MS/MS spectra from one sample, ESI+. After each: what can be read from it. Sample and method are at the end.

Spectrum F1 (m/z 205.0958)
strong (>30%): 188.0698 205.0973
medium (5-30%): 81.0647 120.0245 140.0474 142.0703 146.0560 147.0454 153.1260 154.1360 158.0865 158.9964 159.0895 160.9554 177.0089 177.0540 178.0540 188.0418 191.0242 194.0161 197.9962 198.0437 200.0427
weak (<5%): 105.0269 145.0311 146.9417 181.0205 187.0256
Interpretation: Best ion formula, uncertain: C11H13N2O2+. Confidence 0.83. RT 77 s.
Peaks: 159.0895 C10H11N2+ (CH2O2 lost) | 188.0698 C11H10NO2+ (NH3 lost) | 205.0973 C11H13N2O2+ (precursor)

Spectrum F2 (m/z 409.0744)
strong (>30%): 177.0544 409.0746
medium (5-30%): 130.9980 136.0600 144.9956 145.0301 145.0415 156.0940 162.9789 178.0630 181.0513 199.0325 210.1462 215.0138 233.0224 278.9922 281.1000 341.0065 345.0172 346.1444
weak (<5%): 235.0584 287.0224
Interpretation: Likely O-Feruloylgalactaric acid, COc1cc(C=CC(=O)OC(C(=O)O)C(O)C(O)C(O)C(=O)O)ccc1O (C16H18O11, [M+Na]+). Likely class: Organooxygen compounds. A better scan would help confirm this. Confidence 0.80. RT 87 s.
Peaks: 130.9980 C4H3O5+ | 177.0544 C10H9O3+ feruloyl acylium | 278.9922 C6H8NaO11+ (C10H10 lost) | 409.0746 C16H18NaO11+ (precursor)
Chance of each structure for C16H18O11 [M+Na]+: O-Feruloylgalactaric acid, COc1cc(C=CC(=O)OC(C(=O)O)C(O)C(O)C(O)C(=O)O)ccc1O (80%) | other (20%)

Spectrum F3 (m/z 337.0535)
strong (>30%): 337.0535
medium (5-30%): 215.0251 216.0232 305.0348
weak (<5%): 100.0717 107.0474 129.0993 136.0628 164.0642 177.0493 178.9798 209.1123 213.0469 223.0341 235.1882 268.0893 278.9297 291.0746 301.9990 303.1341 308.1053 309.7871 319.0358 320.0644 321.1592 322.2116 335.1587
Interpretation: Ion formula C13H14NaO9+; adduct and structure open. This ion alone may not settle the call. RT 83 s.

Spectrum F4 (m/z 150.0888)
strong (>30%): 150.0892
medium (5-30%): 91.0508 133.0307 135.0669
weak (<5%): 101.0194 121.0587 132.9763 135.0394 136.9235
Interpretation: Best ion formula, uncertain: C7H13NNaO+. RT 21 s.

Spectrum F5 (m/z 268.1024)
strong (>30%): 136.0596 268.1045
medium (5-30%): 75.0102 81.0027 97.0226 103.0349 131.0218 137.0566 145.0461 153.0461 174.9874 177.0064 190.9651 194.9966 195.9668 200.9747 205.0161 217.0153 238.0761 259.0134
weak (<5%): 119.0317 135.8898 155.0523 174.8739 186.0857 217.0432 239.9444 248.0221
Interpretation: Ion C10H14N5O4+, likely [M+H]+ of C10H13N5O4; structure open. Likely class: Purine nucleosides. A better scan would help confirm this. Confidence 0.80. RT 31 s.
Peaks: 136.0596 C4H10NO4+ (C6H4N4 lost) | 137.0566 C3H9N2O4+ (C7H5N3 lost) | 186.0857 C7H12N3O3+ (C3H2N2O lost) | 268.1045 C10H14N5O4+ (precursor)
Chance of each structure for C10H13N5O4 [M+H]+: Adenosine, Nc1ncnc2c1ncn2C1OC(CO)C(O)C1O (18%) | 2-(6-aminopurin-9-yl)-5-methoxyoxolane-3,4-diol, COC1OC(n2cnc3c(N)ncnc32)C(O)C1O (8%) | other (74%)

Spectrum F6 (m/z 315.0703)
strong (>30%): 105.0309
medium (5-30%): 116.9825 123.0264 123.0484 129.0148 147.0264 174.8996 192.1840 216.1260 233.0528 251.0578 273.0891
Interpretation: Ion formula C13H15O9+; adduct and structure open. This ion alone may not settle the call. Much of the strong signal is not assigned to this ion. RT 67 s.

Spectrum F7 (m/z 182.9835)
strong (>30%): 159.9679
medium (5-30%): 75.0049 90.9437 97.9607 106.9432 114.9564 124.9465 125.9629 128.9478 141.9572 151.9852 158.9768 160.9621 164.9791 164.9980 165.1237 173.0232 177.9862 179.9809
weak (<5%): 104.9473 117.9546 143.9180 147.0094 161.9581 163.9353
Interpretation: Reads as inorganic or metal-containing ion. A better scan would help confirm this. Confidence 0.78. RT 55 s.

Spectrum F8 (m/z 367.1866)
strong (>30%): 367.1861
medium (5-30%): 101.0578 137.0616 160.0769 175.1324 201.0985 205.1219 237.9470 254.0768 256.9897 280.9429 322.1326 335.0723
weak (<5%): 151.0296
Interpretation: Ion formula C18H27N2O6+; adduct and structure open. A better scan would help confirm this. RT 42 s.

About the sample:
Source: Citrus sinensis
MS platform: maXis 4G
Study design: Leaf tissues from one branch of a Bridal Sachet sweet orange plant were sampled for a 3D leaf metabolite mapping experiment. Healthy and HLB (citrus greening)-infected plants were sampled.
Extract: ethanol (100%)
Material: leaf
Data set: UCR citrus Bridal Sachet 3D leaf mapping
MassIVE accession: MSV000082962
